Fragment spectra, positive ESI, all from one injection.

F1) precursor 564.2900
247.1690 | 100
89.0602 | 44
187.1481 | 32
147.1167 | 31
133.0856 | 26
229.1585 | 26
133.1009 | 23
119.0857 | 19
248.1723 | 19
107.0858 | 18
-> By mass alone: 147.1167 C11H15+, 119.0857 C9H11+, 107.0858 C8H11+, 89.0602 C4H9O2+. Commonly read as 89.0602 (polyethylene glycol unit), though other structures fit. No formula scored well. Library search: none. Eluted at 274 s.

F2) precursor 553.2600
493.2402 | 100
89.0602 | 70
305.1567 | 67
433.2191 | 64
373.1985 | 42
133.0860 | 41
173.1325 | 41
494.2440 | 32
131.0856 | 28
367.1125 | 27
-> Precursor loses C2H4O2 to 493.2402, C6H12O6 to 373.1985. By mass alone: 173.1325 C13H17+, 131.0856 C10H11+, 89.0602 C4H9O2+. Commonly read as 89.0602 (polyethylene glycol unit), though other structures fit. No formula scored well. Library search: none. Eluted at 279 s.

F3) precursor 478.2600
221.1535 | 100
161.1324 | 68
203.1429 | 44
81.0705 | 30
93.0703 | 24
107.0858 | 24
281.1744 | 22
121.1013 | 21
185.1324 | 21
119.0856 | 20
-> By mass alone: 161.1324 C12H17+, 121.1013 C9H13+, 119.0856 C9H11+, 107.0858 C8H11+, 93.0703 C7H9+, 81.0705 C6H9+. No formula scored well. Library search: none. Eluted at 263 s.

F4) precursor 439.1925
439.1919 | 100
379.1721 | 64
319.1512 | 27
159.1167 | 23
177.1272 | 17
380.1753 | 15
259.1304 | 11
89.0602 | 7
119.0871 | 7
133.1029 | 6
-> Precursor loses C2H4O2 to 379.1721, C6H12O6 to 259.1304. By mass alone: 159.1167 C12H15+, 89.0602 C4H9O2+. No formula scored well. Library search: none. Eluted at 265 s.

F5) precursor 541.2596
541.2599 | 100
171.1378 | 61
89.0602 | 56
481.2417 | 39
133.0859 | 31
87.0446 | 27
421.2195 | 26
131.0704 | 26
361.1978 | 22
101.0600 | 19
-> Precursor loses C6H12O6 to 361.1978. By mass alone: 101.0600 C5H9O2+, 89.0602 C4H9O2+, 87.0446 C4H7O2+. Commonly read as 89.0602 (polyethylene glycol unit), though other structures fit. No formula scored well. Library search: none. Eluted at 274 s.

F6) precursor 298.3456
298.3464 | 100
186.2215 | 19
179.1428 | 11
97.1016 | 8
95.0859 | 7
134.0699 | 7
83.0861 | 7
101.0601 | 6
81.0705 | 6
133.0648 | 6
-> The ion is C20H44N+. This scan alone may not settle the call. Eluted at 279 s.

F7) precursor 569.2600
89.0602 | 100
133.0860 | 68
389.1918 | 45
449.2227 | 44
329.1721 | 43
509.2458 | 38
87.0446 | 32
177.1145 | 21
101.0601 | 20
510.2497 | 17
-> By mass alone: 101.0601 C5H9O2+, 89.0602 C4H9O2+, 87.0446 C4H7O2+. Commonly read as 89.0602 (polyethylene glycol unit), though other structures fit. No formula scored well. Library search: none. Eluted at 279 s.

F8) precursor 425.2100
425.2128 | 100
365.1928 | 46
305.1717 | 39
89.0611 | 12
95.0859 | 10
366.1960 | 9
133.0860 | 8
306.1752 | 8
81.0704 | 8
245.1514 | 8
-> By mass alone: 95.0859 C7H11+, 81.0704 C6H9+. No formula scored well. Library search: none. Eluted at 276 s.

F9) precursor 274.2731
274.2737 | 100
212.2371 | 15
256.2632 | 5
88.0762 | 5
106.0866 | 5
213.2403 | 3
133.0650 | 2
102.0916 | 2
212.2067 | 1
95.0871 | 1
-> Tentatively Lauryldiethanolamine, CCCCCCCCCCCCN(CCO)CCO or a related isomer (C16H35NO2, [M+H]+). Class: Organonitrogen compounds. (p = 0.66). Eluted at 273 s.
Ranked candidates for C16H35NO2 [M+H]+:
Lauryldiethanolamine, CCCCCCCCCCCCN(CCO)CCO 66%
none of these 34%
Peak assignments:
88.0762: C4H10NO+ loss of C12H26O
102.0916: C5H12NO+ loss of C11H24O
106.0866: C4H12NO2+ loss of C12H24
212.2371: C14H30N+ loss of C2H6O2
256.2632: C16H34NO+ loss of H2O
274.2737: C16H36NO2+ precursor

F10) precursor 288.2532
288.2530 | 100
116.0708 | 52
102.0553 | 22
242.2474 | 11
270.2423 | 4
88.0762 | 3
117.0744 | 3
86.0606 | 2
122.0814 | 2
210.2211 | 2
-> Tentatively 2-(dodecylamino)-3-hydroxybutanoic acid, CCCCCCCCCCCCNC(C(=O)O)C(C)O or a related isomer (C16H33NO3, [M+H]+). (p = 0.57). Eluted at 277 s.
Ranked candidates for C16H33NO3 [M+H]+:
2-(dodecylamino)-3-hydroxybutanoic acid, CCCCCCCCCCCCNC(C(=O)O)C(C)O 57%
none of these 43%
Peak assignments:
86.0606: C4H8NO+
88.0762: C4H10NO+
102.0553: C4H8NO2+ loss of C12H26O
116.0708: C5H10NO2+ loss of C11H24O
242.2474: C15H32NO+ loss of CH2O2
270.2423: C16H32NO2+ loss of H2O
288.2530: C16H34NO3+ precursor

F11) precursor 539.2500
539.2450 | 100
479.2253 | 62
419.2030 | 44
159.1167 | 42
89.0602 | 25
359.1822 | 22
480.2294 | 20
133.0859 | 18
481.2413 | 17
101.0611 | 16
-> By mass alone: 159.1167 C12H15+, 89.0602 C4H9O2+. Commonly read as 89.0602 (polyethylene glycol unit), though other structures fit. No formula scored well. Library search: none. Eluted at 276 s.

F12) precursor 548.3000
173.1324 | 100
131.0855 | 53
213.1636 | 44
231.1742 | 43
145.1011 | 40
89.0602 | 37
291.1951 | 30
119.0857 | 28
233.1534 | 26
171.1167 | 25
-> By mass alone: 173.1324 C13H17+, 171.1167 C13H15+, 145.1011 C11H13+, 131.0855 C10H11+, 119.0857 C9H11+, 89.0602 C4H9O2+. Commonly read as 89.0602 (polyethylene glycol unit), though other structures fit. Candidate ion formulas, none certain: C26H47NO9P+ (100% of fragment height). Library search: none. Eluted at 278 s.

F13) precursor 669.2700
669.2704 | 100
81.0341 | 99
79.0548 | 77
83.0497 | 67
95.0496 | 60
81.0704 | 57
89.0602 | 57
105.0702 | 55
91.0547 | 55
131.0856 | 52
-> Candidate ion formulas, none certain: C39H41O10+ (96% of fragment height). If right, neutral C39H40O10, [M+H]+. If C39H41O10+: assigned ions: 131.0856 C10H11+, 105.0702 C8H9+, 95.0496 C6H7O+, 91.0547 C7H7+, 83.0497 C5H7O+, 81.0704 C6H9+, 81.0341 C5H5O+, 79.0548 C6H7+. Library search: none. Eluted at 268 s.

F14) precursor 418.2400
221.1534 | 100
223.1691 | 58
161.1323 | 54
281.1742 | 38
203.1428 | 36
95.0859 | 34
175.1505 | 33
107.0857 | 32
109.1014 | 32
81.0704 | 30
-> By mass alone: 161.1323 C12H17+, 109.1014 C8H13+, 107.0857 C8H11+, 95.0859 C7H11+, 81.0704 C6H9+. No formula scored well. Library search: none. Eluted at 276 s.

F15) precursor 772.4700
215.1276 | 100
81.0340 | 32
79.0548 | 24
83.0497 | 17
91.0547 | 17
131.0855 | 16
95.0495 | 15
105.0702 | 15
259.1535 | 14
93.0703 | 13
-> By mass alone: 131.0855 C10H11+, 105.0702 C8H9+, 95.0495 C6H7O+, 93.0703 C7H9+, 91.0547 C7H7+, 83.0497 C5H7O+, 81.0340 C5H5O+, 79.0548 C6H7+. Commonly read as 91.0547 (benzyl or tropylium), though other structures fit. No formula scored well. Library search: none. Eluted at 264 s.

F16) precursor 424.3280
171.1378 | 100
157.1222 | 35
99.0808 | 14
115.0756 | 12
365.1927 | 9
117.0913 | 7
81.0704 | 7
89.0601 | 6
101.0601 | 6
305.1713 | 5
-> Ion C21H46NO7+, likely [M+NH4]+ of C21H42O7; structure open. (p = 0.90). Eluted at 270 s.
Ranked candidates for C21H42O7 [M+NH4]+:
C=CCOCC(C)OCC(C)OCC(C)OCC(C)OCC(C)OCC(C)O 17%
C=CCOCCCOCCCOCCCOCCCOCCCOCCCO (in silico) 4%
none of these 79%
Peak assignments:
81.0704: C6H9+
89.0601: C4H9O2+
99.0808: C6H11O+
101.0601: C5H9O2+
115.0756: C6H11O2+
117.0913: C6H13O2+
157.1222: C9H17O2+
171.1378: C10H19O2+

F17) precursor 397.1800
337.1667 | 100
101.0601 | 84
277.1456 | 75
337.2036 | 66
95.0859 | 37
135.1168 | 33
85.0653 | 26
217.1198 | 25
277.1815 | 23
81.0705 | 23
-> By mass alone: 135.1168 C10H15+, 101.0601 C5H9O2+, 95.0859 C7H11+, 85.0653 C5H9O+, 81.0705 C6H9+. No formula scored well. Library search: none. Eluted at 265 s.

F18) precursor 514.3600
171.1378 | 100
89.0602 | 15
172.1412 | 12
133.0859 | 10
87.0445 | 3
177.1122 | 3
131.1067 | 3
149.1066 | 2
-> Tentatively CCCCCCCC(=O)OCCOCCOCCOCCOCCOCCOCCOCCO (C24H48O10, [M+NH4]+). (p = 0.69). Eluted at 273 s.
Ranked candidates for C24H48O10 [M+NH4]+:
CCCCCCCC(=O)OCCOCCOCCOCCOCCOCCOCCOCCO 69%
none of these 31%
Peak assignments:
89.0602: C4H9O2+
171.1378: C10H19O2+

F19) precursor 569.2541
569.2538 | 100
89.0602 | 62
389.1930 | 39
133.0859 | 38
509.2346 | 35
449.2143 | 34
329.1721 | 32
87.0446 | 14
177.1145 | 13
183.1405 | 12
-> Precursor loses C2H4O2 to 509.2346, C6H12O6 to 389.1930. By mass alone: 89.0602 C4H9O2+, 87.0446 C4H7O2+. Commonly read as 89.0602 (polyethylene glycol unit), though other structures fit. No formula scored well. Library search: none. Eluted at 273 s.

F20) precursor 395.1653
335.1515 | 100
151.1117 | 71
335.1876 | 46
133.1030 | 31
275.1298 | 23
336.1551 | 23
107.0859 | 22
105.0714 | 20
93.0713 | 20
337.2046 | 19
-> By mass alone: 107.0859 C8H11+. No formula scored well. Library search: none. Eluted at 272 s.

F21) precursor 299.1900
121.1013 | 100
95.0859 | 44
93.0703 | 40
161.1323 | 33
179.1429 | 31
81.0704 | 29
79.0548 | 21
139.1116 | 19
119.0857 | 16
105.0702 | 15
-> By mass alone: 161.1323 C12H17+, 121.1013 C9H13+, 119.0857 C9H11+, 105.0702 C8H9+, 95.0859 C7H11+, 93.0703 C7H9+, 81.0704 C6H9+, 79.0548 C6H7+. Candidate ion formulas, none certain: C14H27N4OS+ (90% of fragment height). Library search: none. Eluted at 267 s.

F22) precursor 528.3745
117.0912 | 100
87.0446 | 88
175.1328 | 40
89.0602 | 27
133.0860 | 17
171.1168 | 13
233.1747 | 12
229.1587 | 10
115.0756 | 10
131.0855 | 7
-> Candidate ion formulas, none certain: C25H54NO10+ (93% of fragment height). If right, neutral C25H50O10, [M+NH4]+. If C25H54NO10+: peaks explained: 233.1747 C12H25O4+, 229.1587 C16H21O+, 175.1328 C9H19O3+, 171.1168 C13H15+, 131.0855 C10H11+, 117.0912 C6H13O2+, 115.0756 C6H11O2+, 89.0602 C4H9O2+, 87.0446 C4H7O2+. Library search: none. Eluted at 273 s.

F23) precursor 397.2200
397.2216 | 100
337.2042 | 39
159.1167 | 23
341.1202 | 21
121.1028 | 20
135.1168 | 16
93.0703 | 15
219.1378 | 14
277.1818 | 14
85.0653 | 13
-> Ion formula probably C21H33O7+. (p = 0.70). Eluted at 277 s.
Peak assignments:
85.0653: C5H9O+
93.0703: C7H9+
135.1168: C10H15+
159.1167: C12H15+
219.1378: C14H19O2+ loss of C7H14O5
277.1818: C17H25O3+ loss of C4H8O4
397.2216: C21H33O7+ precursor

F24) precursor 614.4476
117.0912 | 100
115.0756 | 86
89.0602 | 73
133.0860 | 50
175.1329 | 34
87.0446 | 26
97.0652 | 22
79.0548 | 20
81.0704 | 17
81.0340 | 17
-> By mass alone: 117.0912 C6H13O2+, 115.0756 C6H11O2+, 97.0652 C6H9O+, 89.0602 C4H9O2+, 87.0446 C4H7O2+, 81.0704 C6H9+, 81.0340 C5H5O+, 79.0548 C6H7+. Commonly read as 89.0602 (polyethylene glycol unit), though other structures fit. Candidate ion formulas, none certain: C30H64NO11+ (96% of fragment height). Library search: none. Eluted at 277 s.

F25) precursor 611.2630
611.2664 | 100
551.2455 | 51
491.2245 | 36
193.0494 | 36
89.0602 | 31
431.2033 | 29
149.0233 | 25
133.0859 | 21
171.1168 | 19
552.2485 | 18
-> By mass alone: 171.1168 C13H15+, 89.0602 C4H9O2+. Commonly read as 89.0602 (polyethylene glycol unit), though other structures fit. No formula scored well. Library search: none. Eluted at 272 s.

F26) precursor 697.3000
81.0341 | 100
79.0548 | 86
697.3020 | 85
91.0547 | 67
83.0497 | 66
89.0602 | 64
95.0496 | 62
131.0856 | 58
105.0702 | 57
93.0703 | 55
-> By mass alone: 131.0856 C10H11+, 105.0702 C8H9+, 95.0496 C6H7O+, 93.0703 C7H9+, 91.0547 C7H7+, 89.0602 C4H9O2+, 83.0497 C5H7O+, 81.0341 C5H5O+, 79.0548 C6H7+. Commonly read as 91.0547 (benzyl or tropylium), 89.0602 (polyethylene glycol unit), though other structures fit. Candidate ion formulas, none certain: C41H45O10+ (87% of fragment height). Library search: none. Eluted at 278 s.

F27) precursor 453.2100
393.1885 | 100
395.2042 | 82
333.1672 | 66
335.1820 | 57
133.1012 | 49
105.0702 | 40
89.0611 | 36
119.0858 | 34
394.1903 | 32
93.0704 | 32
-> Precursor loses C2H4O2 to 393.1885. By mass alone: 119.0858 C9H11+, 105.0702 C8H9+, 93.0704 C7H9+. No formula scored well. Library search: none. Eluted at 266 s.

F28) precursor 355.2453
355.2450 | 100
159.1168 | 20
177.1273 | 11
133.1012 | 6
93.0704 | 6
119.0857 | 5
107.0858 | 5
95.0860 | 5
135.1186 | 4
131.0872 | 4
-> Ion formula probably C18H36NaO5+. This ion alone may not settle the call. (p = 0.75). Eluted at 265 s.
Peak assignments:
93.0704: C7H9+
95.0860: C7H11+
107.0858: C8H11+
119.0857: C9H11+
159.1168: C12H15+ loss of C6H21NaO5
177.1273: C12H17O+ loss of C6H19NaO4
355.2450: C18H36NaO5+ precursor

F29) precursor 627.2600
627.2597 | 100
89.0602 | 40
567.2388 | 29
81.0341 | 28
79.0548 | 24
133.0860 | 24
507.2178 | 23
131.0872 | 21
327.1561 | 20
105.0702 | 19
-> Precursor loses C2H4O2 to 567.2388. By mass alone: 105.0702 C8H9+, 89.0602 C4H9O2+, 81.0341 C5H5O+, 79.0548 C6H7+. Commonly read as 89.0602 (polyethylene glycol unit), though other structures fit. No formula scored well. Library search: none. Eluted at 264 s.

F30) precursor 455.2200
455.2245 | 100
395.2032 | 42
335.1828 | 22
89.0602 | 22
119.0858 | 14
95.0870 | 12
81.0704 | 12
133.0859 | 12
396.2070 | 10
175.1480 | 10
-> By mass alone: 119.0858 C9H11+, 89.0602 C4H9O2+, 81.0704 C6H9+. Commonly read as 89.0602 (polyethylene glycol unit), though other structures fit. No formula scored well. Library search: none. Eluted at 272 s.

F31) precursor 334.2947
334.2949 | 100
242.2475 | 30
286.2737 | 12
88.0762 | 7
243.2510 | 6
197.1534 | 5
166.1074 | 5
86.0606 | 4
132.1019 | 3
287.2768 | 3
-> Ion C18H40NO4+, likely [M+H]+ of C18H39NO4; structure open. (p = 0.83). Eluted at 271 s.
Ranked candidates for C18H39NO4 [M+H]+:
CCCCCCCCCCCC[N+]([O-])(CCO)CCOCCO (in silico) 12%
3-[2,3-dihydroxypropyl(dodecyl)amino]propane-1,2-diol, CCCCCCCCCCCCN(CC(O)CO)CC(O)CO 12%
none of these 76%
Peak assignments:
86.0606: C4H8NO+
88.0762: C4H10NO+
132.1019: C6H14NO2+
166.1074: C6H16NO4+ loss of C12H24
242.2475: C15H32NO+ loss of C3H8O3
286.2737: C17H36NO2+ loss of CH4O2
334.2949: C18H40NO4+ precursor

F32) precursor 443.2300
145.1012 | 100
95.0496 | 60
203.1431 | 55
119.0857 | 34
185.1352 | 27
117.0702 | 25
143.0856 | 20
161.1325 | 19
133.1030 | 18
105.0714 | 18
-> Ion C22H35O9+, likely [M+H]+ of C22H34O9; structure open. (p = 0.84). Eluted at 268 s.
Peak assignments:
95.0496: C6H7O+
117.0702: C9H9+
119.0857: C9H11+
143.0856: C11H11+
145.1012: C11H13+
161.1325: C12H17+
203.1431: C14H19O+

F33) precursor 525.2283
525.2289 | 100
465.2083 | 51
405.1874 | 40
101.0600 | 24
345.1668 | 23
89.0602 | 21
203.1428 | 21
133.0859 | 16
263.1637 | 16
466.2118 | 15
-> Ion C24H38NaO11+, likely [M+Na]+ of C24H38O11; structure open. (p = 0.74). Eluted at 276 s.
Peak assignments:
89.0602: C4H9O2+
101.0600: C5H9O2+
203.1428: C14H19O+
345.1668: C18H26NaO5+ loss of C6H12O6
405.1874: C20H30NaO7+ loss of C4H8O4
465.2083: C22H34NaO9+ loss of C2H4O2
525.2289: C24H38NaO11+ precursor

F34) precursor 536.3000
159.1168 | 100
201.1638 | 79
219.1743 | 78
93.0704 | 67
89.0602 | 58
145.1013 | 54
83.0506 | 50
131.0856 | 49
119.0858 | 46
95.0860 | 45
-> By mass alone: 159.1168 C12H15+, 145.1013 C11H13+, 131.0856 C10H11+, 119.0858 C9H11+, 95.0860 C7H11+, 93.0704 C7H9+, 89.0602 C4H9O2+. Commonly read as 89.0602 (polyethylene glycol unit), though other structures fit. Candidate ion formulas, none certain: C25H47NO9P+ (91% of fragment height). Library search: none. Eluted at 268 s.

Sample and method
Sample origin: Homo sapiens
Mass spectrometer: Q Exactive
Study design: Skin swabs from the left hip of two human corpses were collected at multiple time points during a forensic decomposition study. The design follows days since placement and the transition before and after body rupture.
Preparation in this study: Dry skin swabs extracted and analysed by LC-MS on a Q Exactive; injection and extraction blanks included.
This injection: clinical group: pre rupture; material: skin swab, left hip (dry swab); time: 4 days since placement
Data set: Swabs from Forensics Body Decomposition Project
